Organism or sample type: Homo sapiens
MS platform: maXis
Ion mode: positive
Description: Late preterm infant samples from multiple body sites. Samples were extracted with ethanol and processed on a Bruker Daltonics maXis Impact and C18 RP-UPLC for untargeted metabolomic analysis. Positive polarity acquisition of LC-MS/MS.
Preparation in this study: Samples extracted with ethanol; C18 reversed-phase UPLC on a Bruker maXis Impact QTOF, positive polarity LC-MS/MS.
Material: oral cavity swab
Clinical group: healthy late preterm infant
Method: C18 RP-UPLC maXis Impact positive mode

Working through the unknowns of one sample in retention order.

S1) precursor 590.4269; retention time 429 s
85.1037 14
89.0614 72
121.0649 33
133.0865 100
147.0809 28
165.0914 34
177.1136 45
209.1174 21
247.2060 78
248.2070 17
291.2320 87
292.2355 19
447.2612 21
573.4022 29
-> [M+NH4]+ of C31H56O9; a weak lead is CCCCCCCCCc1ccc(OCCOCCOCCOCCOCCOCCOCCOCCO)cc1 or something close to it. Class: Phenol ethers.
Peak formulas, by exact mass: 121.0649 C8H9O+; 147.0809 C10H11O+; 165.0914 C10H13O2+; 209.1174 C12H17O3+; 247.2060 C17H27O+; 291.2320 C19H31O2+; 447.2612 C22H39O9+; 573.4022 C31H57O9+ loss of NH3
Candidates for C31H56O9 [M+NH4]+, with the chance of each: 30% CCCCCCCCCc1ccc(OCCOCCOCCOCCOCCOCCOCCOCCO)cc1; 20% CCCCCCC(C)(C)c1ccc(OCCOCCOCCOCCOCCOCCOCCOCCO)cc1; 50% something else

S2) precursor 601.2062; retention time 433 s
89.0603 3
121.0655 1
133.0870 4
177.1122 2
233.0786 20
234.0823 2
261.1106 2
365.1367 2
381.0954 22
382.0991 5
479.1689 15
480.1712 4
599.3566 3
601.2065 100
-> Small ions: 121.0655 C8H9O+, 89.0603 C4H9O2+. Formula: undetermined. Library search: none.

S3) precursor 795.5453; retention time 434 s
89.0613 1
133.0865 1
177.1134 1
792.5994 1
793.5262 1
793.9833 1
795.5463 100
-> Tentative composition C39H80NaO14+. Another ion of the same compound would help confirm this.

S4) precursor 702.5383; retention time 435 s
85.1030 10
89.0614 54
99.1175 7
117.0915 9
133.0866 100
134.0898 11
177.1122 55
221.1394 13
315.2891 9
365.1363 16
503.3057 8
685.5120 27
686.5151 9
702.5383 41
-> C35H76NO12+; most likely C35H72O12 as [M+NH4]+. No structure assigned. A better scan would help confirm this.
Peak formulas, by exact mass: 99.1175 C7H15+; 117.0915 C6H13O2+; 133.0866 C6H13O3+; 177.1122 C8H17O4+; 221.1394 C10H21O5+; 315.2891 C19H39O3+; 503.3057 C22H47O12+; 685.5120 C35H73O12+ loss of NH3; 702.5383 C35H76NO12+ precursor
Candidates for C35H72O12 [M+NH4]+, with the chance of each: 29% CCCCCCCCCCCCCOCCOCCOCCOCCOCCOCCOCCOCCOCCOCCOCCO; 5% CC(C)CCCCCCCCCCOCCOCCOCCOCCOCCOCCOCCOCCOCCOCCOCCO; 66% something else

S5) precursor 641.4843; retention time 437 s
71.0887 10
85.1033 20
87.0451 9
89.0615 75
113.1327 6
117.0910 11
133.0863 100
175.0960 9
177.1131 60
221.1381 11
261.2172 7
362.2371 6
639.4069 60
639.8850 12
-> C33H69O11+; most likely C33H68O11 as [M+H]+. No structure assigned. A better scan would help confirm this.
Peak formulas, by exact mass: 113.1327 C8H17+; 117.0910 C6H13O2+; 133.0863 C6H13O3+; 175.0960 C8H15O4+; 177.1131 C8H17O4+; 221.1381 C10H21O5+
Candidates for C33H68O11 [M+H]+, with the chance of each: 30% C13-Alcohol-10-ethoxylate, CCCCCCCCCCCCCOCCOCCOCCOCCOCCOCCOCCOCCOCCOCCO; 3% CC(C)CCCCCCCCCCOCCOCCOCCOCCOCCOCCOCCOCCOCCOCCO; 67% something else

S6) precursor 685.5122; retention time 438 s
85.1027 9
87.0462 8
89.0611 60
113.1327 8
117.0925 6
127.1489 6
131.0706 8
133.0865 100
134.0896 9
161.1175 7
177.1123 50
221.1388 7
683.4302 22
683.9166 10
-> C35H73O12+; most likely C35H72O12 as [M+H]+. No structure assigned. A better scan would help confirm this.
Peak formulas, by exact mass: 113.1327 C8H17+; 127.1489 C9H19+; 131.0706 C6H11O3+; 133.0865 C6H13O3+; 161.1175 C8H17O3+; 177.1123 C8H17O4+; 221.1388 C10H21O5+
Candidates for C35H72O12 [M+H]+, with the chance of each: 27% CCCCCCCCCCCCCOCCOCCOCCOCCOCCOCCOCCOCCOCCOCCOCCO; 3% CC(C)CCCCCCCCCCOCCOCCOCCOCCOCCOCCOCCOCCOCCOCCOCCO; 70% something else

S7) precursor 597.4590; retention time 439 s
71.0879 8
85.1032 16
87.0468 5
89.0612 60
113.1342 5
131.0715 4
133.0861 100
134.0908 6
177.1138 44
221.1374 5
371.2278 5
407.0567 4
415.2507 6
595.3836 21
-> Tentative composition C31H65O10+. A better scan would help confirm this.

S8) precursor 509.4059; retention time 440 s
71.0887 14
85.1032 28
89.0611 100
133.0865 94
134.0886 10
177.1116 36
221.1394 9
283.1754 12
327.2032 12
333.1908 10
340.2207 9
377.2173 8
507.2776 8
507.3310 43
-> Tentative composition C27H57O8+.

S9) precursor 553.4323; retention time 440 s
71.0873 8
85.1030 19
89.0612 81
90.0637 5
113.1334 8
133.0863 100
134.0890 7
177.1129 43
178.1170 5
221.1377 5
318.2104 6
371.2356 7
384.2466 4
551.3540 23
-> C29H61O9+; most likely C29H60O9 as [M+H]+. No structure assigned. A better scan would help confirm this.
Peak formulas, by exact mass: 113.1334 C8H17+; 133.0863 C6H13O3+; 177.1129 C8H17O4+; 221.1377 C10H21O5+
Candidates for C29H60O9 [M+H]+, with the chance of each: 19% CCCCCCCCCCCCCOCCOCCOCCOCCOCCOCCOCCOCCO; 81% something else

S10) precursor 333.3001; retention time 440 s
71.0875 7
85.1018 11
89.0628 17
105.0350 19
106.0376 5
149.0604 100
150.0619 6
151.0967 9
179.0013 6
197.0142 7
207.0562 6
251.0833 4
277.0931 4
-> Tentative composition C19H41O4+. A better scan would help confirm this.

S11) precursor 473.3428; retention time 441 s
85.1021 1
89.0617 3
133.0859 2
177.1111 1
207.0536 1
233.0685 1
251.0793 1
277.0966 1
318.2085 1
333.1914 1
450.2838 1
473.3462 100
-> Tentative composition C24H50NaO7+. A better scan would help confirm this.

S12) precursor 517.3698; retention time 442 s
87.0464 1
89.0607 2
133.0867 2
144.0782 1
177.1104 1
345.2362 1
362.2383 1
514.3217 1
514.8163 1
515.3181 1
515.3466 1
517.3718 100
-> The ion is C26H54NaO8+. Another ion of the same compound would help confirm this.

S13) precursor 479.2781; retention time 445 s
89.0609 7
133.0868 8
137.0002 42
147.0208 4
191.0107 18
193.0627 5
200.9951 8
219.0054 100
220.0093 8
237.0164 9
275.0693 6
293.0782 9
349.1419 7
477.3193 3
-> Small ions: 133.0868 C6H13O3+. Formula candidates: C23H44O8P+ (81% of fragment height). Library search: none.

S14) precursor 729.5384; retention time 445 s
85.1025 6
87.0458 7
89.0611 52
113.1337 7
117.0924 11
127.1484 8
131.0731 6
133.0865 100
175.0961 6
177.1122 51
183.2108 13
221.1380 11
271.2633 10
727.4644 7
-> Tentative composition C37H77O13+. Another ion of the same compound would help confirm this.
Peak formulas, by exact mass: 127.1484 C9H19+; 133.0865 C6H13O3+; 175.0961 C8H15O4+; 177.1122 C8H17O4+; 183.2108 C13H27+; 221.1380 C10H21O5+; 271.2633 C17H35O2+

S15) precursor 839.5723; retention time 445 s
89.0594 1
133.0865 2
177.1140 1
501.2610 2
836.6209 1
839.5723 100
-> Tentative composition C41H84NaO15+. A better scan would help confirm this.
